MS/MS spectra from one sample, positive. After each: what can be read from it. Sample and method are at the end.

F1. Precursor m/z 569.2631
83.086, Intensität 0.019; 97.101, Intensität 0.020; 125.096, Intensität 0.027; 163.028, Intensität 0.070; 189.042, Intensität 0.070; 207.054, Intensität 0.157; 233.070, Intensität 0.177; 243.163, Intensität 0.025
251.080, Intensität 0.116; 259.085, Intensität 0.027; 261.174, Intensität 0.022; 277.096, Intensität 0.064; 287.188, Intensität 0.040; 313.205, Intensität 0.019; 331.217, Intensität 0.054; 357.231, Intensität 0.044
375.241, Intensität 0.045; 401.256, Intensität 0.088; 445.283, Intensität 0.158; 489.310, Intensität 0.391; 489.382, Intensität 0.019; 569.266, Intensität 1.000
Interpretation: Small ions: 97.101 C7H13+. Formula: undetermined. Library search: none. RT = 5.7 min

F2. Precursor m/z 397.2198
79.054, Intensität 0.163 [C6H7+]; 81.070, Intensität 0.153 [C6H9+]; 83.049, Intensität 0.033; 83.086, Intensität 0.223 [C6H11+]; 91.054, Intensität 0.034; 93.070, Intensität 0.110 [C7H9+]; 97.101, Intensität 0.837 [C7H13+]; 107.085, Intensität 0.268 [C8H11+]
109.101, Intensität 0.101 [C8H13+]; 111.081, Intensität 0.044 [C7H11O+]; 117.070, Intensität 0.057 [C9H9+]; 119.086, Intensität 0.072 [C9H11+]; 125.096, Intensität 1.000; 135.080, Intensität 0.148; 143.106, Intensität 0.053 [C8H15O2+]; 153.091, Intensität 0.147 [C9H13O2+]
167.070, Intensität 0.115 [C9H11O3+]; 171.101, Intensität 0.176 [C9H15O3+]; 189.112, Intensität 0.614 [C9H17O4+]; 227.128, Intensität 0.308 [C12H19O4+ loss of C7H15NaO3]; 245.138, Intensität 0.214 [C12H21O5+ loss of C7H13NaO2]; 397.220, Intensität 0.645 [C19H34NaO7+ precursor]
Interpretation: Tentative composition C19H34NaO7+. This ion alone may not settle the call. RT = 5.2 min

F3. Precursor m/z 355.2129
81.070, Intensität 0.095 [C6H9+]; 83.086, Intensität 0.060 [C6H11+]; 85.101, Intensität 0.092 [C6H13+]; 89.060, Intensität 0.522 [C4H9O2+]; 93.070, Intensität 0.037; 95.085, Intensität 0.133 [C7H11+]; 97.101, Intensität 0.066 [C7H13+]; 105.070, Intensität 0.029
107.070, Intensität 1.000 [C4H11O3+]; 109.101, Intensität 0.047 [C8H13+]; 111.080, Intensität 0.031; 119.086, Intensität 0.027; 121.101, Intensität 0.050 [C9H13+]; 123.116, Intensität 0.032; 125.096, Intensität 0.045; 133.101, Intensität 0.026
137.096, Intensität 0.031; 141.127, Intensität 0.027; 147.117, Intensität 0.028; 151.111, Intensität 0.036; 291.195, Intensität 0.041; 337.237, Intensität 0.054
Interpretation: Tentatively 2-(2-dodecoxyethoxy)ethyl hydrogen sulfate, CCCCCCCCCCCCOCCOCCOS(=O)(=O)O or a related isomer (C16H34O6S, [M+H]+). RT = 5.3 min.
Candidates for C16H34O6S [M+H]+, with the chance of each: 2-(2-dodecoxyethoxy)ethyl hydrogen sulfate, CCCCCCCCCCCCOCCOCCOS(=O)(=O)O: 0.54; not listed: 0.46

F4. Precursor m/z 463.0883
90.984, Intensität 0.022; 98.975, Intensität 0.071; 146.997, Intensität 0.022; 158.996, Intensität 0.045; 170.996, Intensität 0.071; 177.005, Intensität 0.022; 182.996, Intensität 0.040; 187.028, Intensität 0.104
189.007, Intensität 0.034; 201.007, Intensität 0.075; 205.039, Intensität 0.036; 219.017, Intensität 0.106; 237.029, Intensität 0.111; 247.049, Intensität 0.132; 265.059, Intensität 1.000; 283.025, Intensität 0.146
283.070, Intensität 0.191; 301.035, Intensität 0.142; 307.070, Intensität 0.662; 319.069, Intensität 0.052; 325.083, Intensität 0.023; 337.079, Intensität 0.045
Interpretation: Mass differences fit C6H10O5 to 301.035, C6H12O6 to 283.025. Formula: undetermined. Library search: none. RT = 0.4 min

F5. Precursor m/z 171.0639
79.054, Intensität 0.155 [C6H7+ loss of C2H4O4]; 82.065, Intensität 0.112; 83.049, Intensität 0.162 [C5H7O+ loss of C3H4O3]; 83.086, Intensität 0.107 [C6H11+ loss of C2O4]; 85.028, Intensität 0.145 [C4H5O2+ loss of C4H6O2]; 89.071, Intensität 0.091; 93.070, Intensität 0.102 [C7H9+ loss of CH2O4]; 97.065, Intensität 0.139 [C6H9O+ loss of C2H2O3]
97.101, Intensität 0.344; 101.034, Intensität 1.000; 107.085, Intensität 0.195; 109.065, Intensität 0.153 [C7H9O+ loss of CH2O3]; 111.044, Intensität 0.672 [C6H7O2+ loss of C2H4O2]; 111.080, Intensität 0.135; 125.060, Intensität 0.163 [C7H9O2+ loss of CH2O2]; 125.096, Intensität 0.310
139.039, Intensität 0.431 [C7H7O3+ loss of CH4O]; 143.034, Intensität 0.173 [C6H7O4+ loss of C2H4]; 143.106, Intensität 0.094; 153.054, Intensität 0.119 [C8H9O3+ loss of H2O]; 153.091, Intensität 0.189; 171.064, Intensität 0.442 [C8H11O4+ precursor]
Interpretation: Ion C8H11O4+, likely [M+H]+ of C8H10O4; structure open. RT = 1.0 min

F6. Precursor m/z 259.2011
83.085, Intensität 0.024; 93.070, Intensität 0.126 [C7H9+ loss of C6H18N2O3]; 98.975, Intensität 0.022; 99.080, Intensität 0.048 [C6H11O+ loss of C7H16N2O2]; 111.080, Intensität 0.108 [C7H11O+ loss of C6H16N2O2]; 121.065, Intensität 0.101 [C8H9O+ loss of C5H18N2O2]; 125.060, Intensität 0.030; 129.054, Intensität 0.035
139.075, Intensität 0.435 [C8H11O2+ loss of C5H16N2O]; 156.138, Intensität 1.000 [C9H18NO+ loss of C4H9NO2]; 167.070, Intensität 0.147; 185.081, Intensität 0.023
Interpretation: Tentatively 2-[3-(hexanoylamino)propyl-dimethylazaniumyl]acetate, CCCCCC(=O)NCCC[N+](C)(C)CC(=O)[O-] (C13H26N2O3, [M+H]+). RT = 1.9 min.
Candidates for C13H26N2O3 [M+H]+, with the chance of each: 2-[3-(hexanoylamino)propyl-dimethylazaniumyl]acetate, CCCCCC(=O)NCCC[N+](C)(C)CC(=O)[O-]: 0.55; not listed: 0.45

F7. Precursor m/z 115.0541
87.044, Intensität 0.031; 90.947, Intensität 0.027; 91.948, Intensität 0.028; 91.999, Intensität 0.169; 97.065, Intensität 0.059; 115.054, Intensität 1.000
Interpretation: Formula: undetermined. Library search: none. RT = 5.0 min

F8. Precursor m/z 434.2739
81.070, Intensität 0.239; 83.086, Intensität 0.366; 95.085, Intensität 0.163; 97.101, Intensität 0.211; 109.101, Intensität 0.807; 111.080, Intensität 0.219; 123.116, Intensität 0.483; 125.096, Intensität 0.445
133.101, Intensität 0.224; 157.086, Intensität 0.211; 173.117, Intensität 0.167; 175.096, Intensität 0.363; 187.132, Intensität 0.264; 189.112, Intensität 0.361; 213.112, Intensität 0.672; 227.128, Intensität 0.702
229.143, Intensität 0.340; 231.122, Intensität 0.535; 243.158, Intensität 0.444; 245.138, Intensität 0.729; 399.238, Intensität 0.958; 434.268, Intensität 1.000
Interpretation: Mass differences fit H2O + NH3 to 399.238. Candidate ion formulas, none certain: C21H40NO8+ (100% of fragment height). If C21H40NO8+: fragments: 399.238 C21H35O7+, 245.138 C12H21O5+, 243.158 C13H23O4+, 231.122 C11H19O5+, 229.143 C12H21O4+, 227.128 C12H19O4+, 213.112 C11H17O4+, 189.112 C9H17O4+, 187.132 C10H19O3+, 175.096 C8H15O4+, 173.117 C9H17O3+, 157.086 C8H13O3+, 133.101 C10H13+, 123.116 C9H15+, 111.080 C7H11O+, 109.101 C8H13+, 97.101 C7H13+, 95.085 C7H11+, 83.086 C6H11+, 81.070 C6H9+. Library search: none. RT = 4.4 min

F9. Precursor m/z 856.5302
85.101, Intensität 0.134 [C6H13+]; 87.044, Intensität 0.126 [C4H7O2+]; 89.060, Intensität 1.000 [C4H9O2+]; 97.101, Intensität 0.038; 111.117, Intensität 0.025; 117.091, Intensität 0.090 [C6H13O2+]; 133.086, Intensität 0.437 [C6H13O3+]; 175.096, Intensität 0.028
177.112, Intensität 0.125 [C8H17O4+]; 257.247, Intensität 0.038; 301.273, Intensität 0.029; 435.069, Intensität 0.022; 540.470, Intensität 0.023; 663.062, Intensität 0.027; 759.543, Intensität 0.114 [C38H79O14+ loss of H3NO3S]; 776.573, Intensität 0.253
Interpretation: Tentatively CCCCCCCCCCCCOCCOCCOCCOCCOCCOCCOCCOCCOCCOCCOCCOCCOCCOS(=O)(=O)O or a related isomer (C38H78O17S, [M+NH4]+). RT = 5.9 min.
Candidates for C38H78O17S [M+NH4]+, with the chance of each: CCCCCCCCCCCCOCCOCCOCCOCCOCCOCCOCCOCCOCCOCCOCCOCCOCCOS(=O)(=O)O: 0.53; not listed: 0.47

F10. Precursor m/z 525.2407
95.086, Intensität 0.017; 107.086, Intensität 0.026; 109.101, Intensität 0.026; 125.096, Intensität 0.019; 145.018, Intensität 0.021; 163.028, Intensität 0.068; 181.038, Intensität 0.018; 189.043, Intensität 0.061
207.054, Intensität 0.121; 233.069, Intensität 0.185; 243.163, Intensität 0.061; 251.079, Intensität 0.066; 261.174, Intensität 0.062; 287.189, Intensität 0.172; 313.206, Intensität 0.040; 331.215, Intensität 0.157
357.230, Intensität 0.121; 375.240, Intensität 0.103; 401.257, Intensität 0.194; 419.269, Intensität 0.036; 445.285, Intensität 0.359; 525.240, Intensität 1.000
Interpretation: Mass differences fit SO3 to 445.285. Small ions: 109.101 C8H13+, 107.086 C8H11+. Formula: undetermined. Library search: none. RT = 5.6 min

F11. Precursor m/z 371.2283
81.070, Intensität 0.036; 89.060, Intensität 1.000 [C4H9O2+ (*CCOCCO)]; 95.049, Intensität 0.042 [C6H7O+]; 99.045, Intensität 0.040 [C5H7O2+]; 133.086, Intensität 0.418 [C6H13O3+ (*CCOCCOCCO)]; 177.112, Intensität 0.109 [C8H17O4+ (*CCOCCOCCOCCO)]; 218.103, Intensität 0.031; 353.157, Intensität 0.061
353.196, Intensität 0.038; 360.798, Intensität 0.032
Interpretation: Likely Octaethylene glycol, OCCOCCOCCOCCOCCOCCOCCOCCO (C16H34O9, [M+H]+). Likely class: Organooxygen compounds. RT = 2.4 min.
Candidates for C16H34O9 [M+H]+, with the chance of each: Octaethylene glycol, OCCOCCOCCOCCOCCOCCOCCOCCO: 0.90; not listed: 0.10

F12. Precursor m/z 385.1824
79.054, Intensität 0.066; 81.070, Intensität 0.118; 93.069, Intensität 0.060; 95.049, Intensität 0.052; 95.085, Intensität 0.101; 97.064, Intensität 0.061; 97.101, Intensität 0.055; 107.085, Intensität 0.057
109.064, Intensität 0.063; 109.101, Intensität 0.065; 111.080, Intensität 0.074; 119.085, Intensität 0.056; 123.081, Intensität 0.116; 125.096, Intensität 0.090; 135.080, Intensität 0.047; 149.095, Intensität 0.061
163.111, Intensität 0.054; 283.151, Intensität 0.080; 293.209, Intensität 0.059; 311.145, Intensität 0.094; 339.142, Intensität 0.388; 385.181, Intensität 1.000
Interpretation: Mass differences fit C2H6O to 339.142. Small ions: 123.081 C8H11O+, 119.085 C9H11+, 109.101 C8H13+, 107.085 C8H11+, 97.101 C7H13+, 95.085 C7H11+, 93.069 C7H9+, 81.070 C6H9+, 79.054 C6H7+. Candidate ion formulas, none certain: C23H29O3S+ (92% of fragment height); C17H30NaO8+ (91% of fragment height). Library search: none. RT = 3.5 min

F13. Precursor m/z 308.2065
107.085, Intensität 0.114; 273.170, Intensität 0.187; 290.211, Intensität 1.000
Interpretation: Composition C14H30NO6+; not identified further. This ion alone may not settle the call. RT = 4.0 min

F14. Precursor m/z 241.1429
93.070, Intensität 0.756 [C7H9+ loss of C6H12O4]; 95.049, Intensität 0.822 [C6H7O+ loss of C7H14O3]; 95.085, Intensität 0.831 [C7H11+ loss of C6H10O4]; 97.065, Intensität 0.520 [C6H9O+ loss of C7H12O3]; 99.044, Intensität 0.618 [C5H7O2+ loss of C8H14O2]; 107.085, Intensität 0.497 [C8H11+ loss of C5H10O4]; 109.065, Intensität 0.745 [C7H9O+ loss of C6H12O3]; 121.065, Intensität 0.322 [C8H9O+ loss of C5H12O3]
121.101, Intensität 0.857 [C9H13+ loss of C4H8O4]; 123.080, Intensität 0.356 [C8H11O+ loss of C5H10O3]; 125.096, Intensität 1.000; 135.081, Intensität 0.495; 139.076, Intensität 0.457 [C8H11O2+ loss of C5H10O2]; 149.096, Intensität 0.326 [C10H13O+ loss of C3H8O3]; 153.091, Intensität 0.867 [C9H13O2+ loss of C4H8O2]; 155.070, Intensität 0.545 [C8H11O3+ loss of C5H10O]
165.091, Intensität 0.367 [C10H13O2+ loss of C3H8O2]; 167.070, Intensität 0.611 [C9H11O3+ loss of C4H10O]; 167.106, Intensität 0.591 [C10H15O2+ loss of C3H6O2]; 195.081, Intensität 0.376; 223.132, Intensität 0.501 [C13H19O3+ loss of H2O]; 241.141, Intensität 0.586 [C13H21O4+ precursor]
Interpretation: Composition C13H21O4+; not identified further. This scan alone may not settle the call. RT = 3.1 min.
Candidates for C13H20O4 [M+H]+, with the chance of each: tridecane-2,5,8,11-tetrone, CCC(=O)CCC(=O)CCC(=O)CCC(C)=O: 0.09; tridecane-2,5,8,12-tetrone, CC(=O)CCCC(=O)CCC(=O)CCC(C)=O: 0.05; tridecane-2,5,9,12-tetrone, CC(=O)CCC(=O)CCCC(=O)CCC(C)=O: 0.05; not listed: 0.81

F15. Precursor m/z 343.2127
79.054, Intensität 0.141 [C6H7+]; 81.034, Intensität 0.101 [C5H5O+]; 81.070, Intensität 0.158 [C6H9+]; 83.049, Intensität 0.154 [C5H7O+]; 85.065, Intensität 0.110 [C5H9O+]; 93.070, Intensität 0.176 [C7H9+]; 95.049, Intensität 0.163 [C6H7O+]; 95.085, Intensität 0.307 [C7H11+]
97.101, Intensität 0.137 [C7H13+]; 99.044, Intensität 0.208 [C5H7O2+]; 107.085, Intensität 0.150 [C8H11+]; 109.065, Intensität 0.200 [C7H9O+]; 109.101, Intensität 0.112 [C8H13+]; 119.085, Intensität 0.112 [C9H11+]; 123.080, Intensität 0.104 [C8H11O+]; 125.096, Intensität 0.225
135.080, Intensität 0.104; 137.059, Intensität 0.105 [C8H9O2+]; 137.096, Intensität 0.119 [C9H13O+]; 140.047, Intensität 0.105 [C7H8O3+•]; 149.096, Intensität 0.102 [C10H13O+ loss of C8H18O5]; 181.049, Intensität 1.000 [C9H9O4+ loss of C9H22O2]
Interpretation: Tentative composition C18H31O6+. RT = 3.6 min

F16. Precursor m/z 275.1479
81.070, Intensität 0.056 [C6H9+ loss of C7H14O6]; 83.086, Intensität 0.037; 91.054, Intensität 0.059 [C7H7+ loss of C6H16O6]; 93.070, Intensität 0.052 [C7H9+ loss of C6H14O6]; 95.085, Intensität 0.092 [C7H11+ loss of C6H12O6]; 107.085, Intensität 0.022; 109.065, Intensität 0.030; 109.101, Intensität 1.000 [C8H13+ loss of C5H10O6]
111.080, Intensität 0.043 [C7H11O+ loss of C6H12O5]; 119.085, Intensität 0.155 [C9H11+ loss of C4H12O6]; 123.081, Intensität 0.022; 137.096, Intensität 0.108 [C9H13O+ loss of C4H10O5]; 147.080, Intensität 0.029; 155.106, Intensität 0.372 [C9H15O2+ loss of C4H8O4]; 173.117, Intensität 0.763 [C9H17O3+ loss of C4H6O3]; 175.111, Intensität 0.021
189.127, Intensität 0.106; 229.142, Intensität 0.032; 275.148, Intensität 0.363 [C13H23O6+ precursor]
Interpretation: Tentative composition C13H23O6+. RT = 2.8 min

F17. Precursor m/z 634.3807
79.054, Intensität 0.090 [C6H7+]; 81.070, Intensität 0.166 [C6H9+]; 83.086, Intensität 0.145 [C6H11+]; 93.070, Intensität 0.133 [C7H9+]; 97.101, Intensität 0.562 [C7H13+]; 107.086, Intensität 0.189 [C8H11+]; 121.101, Intensität 0.256 [C9H13+]; 125.096, Intensität 0.699
139.112, Intensität 0.384 [C9H15O+]; 153.091, Intensität 0.238 [C9H13O2+]; 171.101, Intensität 0.148 [C9H15O3+]; 189.112, Intensität 0.588 [C9H17O4+]; 203.127, Intensität 0.320 [C10H19O4+]; 227.128, Intensität 1.000 [C12H19O4+]; 241.143, Intensität 0.544 [C13H21O4+]; 245.138, Intensität 0.141 [C12H21O5+]
397.222, Intensität 0.260 [C21H33O7+]; 411.237, Intensität 0.564 [C22H35O7+]; 415.232, Intensität 0.389 [C21H35O8+]; 429.248, Intensität 0.567 [C22H37O8+]; 581.331, Intensität 0.300 [C31H49O10+ loss of 2 H2O + NH3]; 599.341, Intensität 0.265 [C31H51O11+ loss of H2O + NH3]
Interpretation: Tentative composition C31H56NO12+. RT = 5.4 min

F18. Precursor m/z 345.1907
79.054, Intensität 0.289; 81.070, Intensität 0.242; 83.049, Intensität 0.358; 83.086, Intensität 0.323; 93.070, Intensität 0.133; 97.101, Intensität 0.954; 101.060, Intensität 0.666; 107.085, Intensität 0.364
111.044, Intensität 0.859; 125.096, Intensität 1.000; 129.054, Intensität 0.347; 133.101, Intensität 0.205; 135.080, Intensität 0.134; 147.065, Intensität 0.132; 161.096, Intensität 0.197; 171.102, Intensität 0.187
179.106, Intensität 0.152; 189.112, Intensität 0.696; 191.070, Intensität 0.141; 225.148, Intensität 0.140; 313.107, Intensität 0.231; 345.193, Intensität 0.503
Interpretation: Candidate ion formulas, none certain: C17H29O7+ (93% of fragment height). If C17H29O7+: peaks explained: 225.148 C13H21O3+, 189.112 C9H17O4+, 179.106 C11H15O2+, 171.102 C9H15O3+, 161.096 C11H13O+, 147.065 C6H11O4+, 133.101 C10H13+, 129.054 C6H9O3+, 111.044 C6H7O2+, 107.085 C8H11+, 101.060 C5H9O2+, 97.101 C7H13+, 93.070 C7H9+, 83.086 C6H11+, 83.049 C5H7O+, 81.070 C6H9+, 79.054 C6H7+. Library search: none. RT = 3.5 min

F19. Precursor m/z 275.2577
85.101, Intensität 0.334 [C6H13+ loss of C10H22O3]; 89.060, Intensität 1.000; 107.070, Intensität 0.517 [C4H11O3+ loss of C12H24]
Interpretation: Tentatively 2-(2-dodecoxyethoxy)ethanol, CCCCCCCCCCCCOCCOCCO or a related isomer (C16H34O3, [M+H]+). Likely class: Organooxygen compounds. RT = 5.3 min.
Candidates for C16H34O3 [M+H]+, with the chance of each: 2-(2-dodecoxyethoxy)ethanol, CCCCCCCCCCCCOCCOCCO: 0.44; not listed: 0.56

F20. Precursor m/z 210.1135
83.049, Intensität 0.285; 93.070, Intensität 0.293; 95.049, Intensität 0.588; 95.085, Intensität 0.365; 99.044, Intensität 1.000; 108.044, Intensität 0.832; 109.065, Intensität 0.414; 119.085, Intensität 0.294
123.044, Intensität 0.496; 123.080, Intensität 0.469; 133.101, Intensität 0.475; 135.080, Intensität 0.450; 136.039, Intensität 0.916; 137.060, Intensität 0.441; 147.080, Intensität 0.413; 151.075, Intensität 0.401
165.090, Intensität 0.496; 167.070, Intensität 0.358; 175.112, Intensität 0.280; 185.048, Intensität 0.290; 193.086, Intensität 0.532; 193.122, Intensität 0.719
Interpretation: Small ions: 133.101 C10H13+, 123.080 C8H11O+, 123.044 C7H7O2+, 119.085 C9H11+, 109.065 C7H9O+, 108.044 C6H6NO+, 99.044 C5H7O2+, 95.085 C7H11+, 95.049 C6H7O+, 93.070 C7H9+, 83.049 C5H7O+. Formula: undetermined. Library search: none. RT = 1.1 min

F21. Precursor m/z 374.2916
97.101, Intensität 0.105 [C7H13+]; 99.080, Intensität 0.279 [C6H11O+]; 107.085, Intensität 0.132 [C8H11+]; 109.101, Intensität 0.401 [C8H13+]; 125.096, Intensität 0.196; 133.101, Intensität 0.089 [C10H13+]; 139.112, Intensität 0.116 [C9H15O+]; 140.143, Intensität 0.114 [C9H18N+]
142.123, Intensität 0.382 [C8H16NO+]; 155.106, Intensität 0.463 [C9H15O2+]; 160.133, Intensität 0.587 [C8H18NO2+]; 173.117, Intensität 1.000 [C9H17O3+]; 193.122, Intensität 0.264 [C12H17O2+ loss of C8H23NO3]; 196.133, Intensität 0.266 [C11H18NO2+ loss of C9H22O3]; 201.148, Intensität 0.679 [C11H21O3+ loss of C9H19NO2]; 239.164, Intensität 0.292
242.175, Intensität 0.201 [C13H24NO3+ loss of C7H16O2]; 260.186, Intensität 0.127 [C13H26NO4+ loss of C7H14O]; 275.164, Intensität 0.136; 321.242, Intensität 0.098 [C20H33O3+ loss of 2 H2O + NH3]; 356.279, Intensität 0.123 [C20H38NO4+ loss of H2O]; 374.291, Intensität 0.753 [C20H40NO5+ precursor]
Interpretation: Tentative composition C20H40NO5+. RT = 4.7 min

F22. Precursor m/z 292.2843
85.101, Intensität 0.256 [C6H13+]; 89.060, Intensität 1.000; 99.081, Intensität 0.028; 107.070, Intensität 0.933 [C4H11O3+ loss of C12H27N]; 208.068, Intensität 0.021; 274.181, Intensität 0.036; 275.258, Intensität 0.198 [C16H35O3+ loss of NH3]
Interpretation: Tentatively 2-(2-dodecoxyethoxy)ethanol, CCCCCCCCCCCCOCCOCCO or a related isomer (C16H34O3, [M+NH4]+). Likely class: Organooxygen compounds. RT = 5.3 min.
Candidates for C16H34O3 [M+NH4]+, with the chance of each: 2-(2-dodecoxyethoxy)ethanol, CCCCCCCCCCCCOCCOCCO: 0.54; 2-[2-(10-methylundecoxy)ethoxy]ethanol, CC(C)CCCCCCCCCOCCOCCO: 0.04; 2-[2-(9-methylundecoxy)ethoxy]ethanol, CCC(C)CCCCCCCCOCCOCCO: 0.03; not listed: 0.39

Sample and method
Study organism: Homo sapiens
Acquired on: Q Exactive
Preparation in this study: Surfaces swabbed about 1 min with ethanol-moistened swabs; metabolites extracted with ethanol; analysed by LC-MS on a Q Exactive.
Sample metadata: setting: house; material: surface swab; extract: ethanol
Study: Homechem LCMS data
